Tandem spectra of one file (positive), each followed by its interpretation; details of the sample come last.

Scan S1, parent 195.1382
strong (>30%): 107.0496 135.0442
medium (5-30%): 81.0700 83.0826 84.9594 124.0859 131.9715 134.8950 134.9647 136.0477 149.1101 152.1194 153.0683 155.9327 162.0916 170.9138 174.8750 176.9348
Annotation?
Tentative composition C12H19O2+. Much of the strong signal is not assigned to this ion. tR 4.7 min.

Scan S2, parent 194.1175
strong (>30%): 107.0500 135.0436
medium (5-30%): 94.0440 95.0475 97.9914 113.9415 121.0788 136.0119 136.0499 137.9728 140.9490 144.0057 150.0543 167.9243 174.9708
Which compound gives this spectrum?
Ion formula C11H16NO2+; adduct and structure open. A better scan would help confirm this. Confidence 0.97. tR 4.1 min.
Peaks:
- 150.0543 C8H8NO2+
- 135.0436 C8H7O2+
- 107.0500 C7H7O+

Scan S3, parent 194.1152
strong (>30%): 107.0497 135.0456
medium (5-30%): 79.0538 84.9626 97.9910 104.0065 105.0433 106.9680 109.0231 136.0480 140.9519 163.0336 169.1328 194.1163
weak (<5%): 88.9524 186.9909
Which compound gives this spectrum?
Fragments with one fitting formula: 79.0538 C6H7+. tR 4.0 min.

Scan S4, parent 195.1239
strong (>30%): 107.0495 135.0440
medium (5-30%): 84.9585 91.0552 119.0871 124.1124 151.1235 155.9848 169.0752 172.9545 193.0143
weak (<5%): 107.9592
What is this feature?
Fragments with one fitting formula: 151.1235 C9H15N2+, 124.1124 C8H14N+. tR 4.9 min.

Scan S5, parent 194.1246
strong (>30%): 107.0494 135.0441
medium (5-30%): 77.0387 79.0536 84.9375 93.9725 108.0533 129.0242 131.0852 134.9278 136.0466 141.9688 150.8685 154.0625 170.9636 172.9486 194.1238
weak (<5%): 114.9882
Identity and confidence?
No confident match or formula. tR 4.1 min.

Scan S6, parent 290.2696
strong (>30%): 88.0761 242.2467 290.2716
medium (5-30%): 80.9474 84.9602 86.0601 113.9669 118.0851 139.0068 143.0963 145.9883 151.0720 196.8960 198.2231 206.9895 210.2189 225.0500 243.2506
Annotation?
Tentative composition C16H36NO3+. Confidence 0.87. tR 4.5 min.
Chance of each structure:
- 16-hydroxypalmitic acid, O=C(O)CCCCCCCCCCCCCCCO as [M+NH4]+: 0.10
- N,N-bis(2-hydroxyethyl)dodecan-1-amine oxide, CCCCCCCCCCCC[N+]([O-])(CCO)CCO as [M+H]+: 0.03
- other: 0.87
Peaks:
- 290.2716 C16H36NO3+ precursor
- 242.2467 C15H32NO+
- 88.0761 C4H10NO+
- 86.0601 C4H8NO+

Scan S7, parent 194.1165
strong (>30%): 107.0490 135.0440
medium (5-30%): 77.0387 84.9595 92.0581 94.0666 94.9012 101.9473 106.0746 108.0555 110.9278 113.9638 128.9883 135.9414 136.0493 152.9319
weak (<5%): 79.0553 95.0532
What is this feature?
Ion formula C11H16NO2+; adduct and structure open. A better scan would help confirm this. Confidence 0.96. tR 4.7 min.
Peaks:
- 135.0440 C8H7O2+
- 107.0490 C7H7O+
- 77.0387 C6H5+

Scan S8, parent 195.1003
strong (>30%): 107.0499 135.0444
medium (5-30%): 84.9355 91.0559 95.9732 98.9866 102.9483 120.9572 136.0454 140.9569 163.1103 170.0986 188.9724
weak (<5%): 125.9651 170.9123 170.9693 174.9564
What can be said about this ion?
Tentative composition C11H15O3+. A better scan would help confirm this. Confidence 0.81. tR 4.2 min.
Peaks:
- 135.0444 C8H7O2+
- 107.0499 C7H7O+

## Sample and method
Acquired on: maXis
Run type: blank
Method: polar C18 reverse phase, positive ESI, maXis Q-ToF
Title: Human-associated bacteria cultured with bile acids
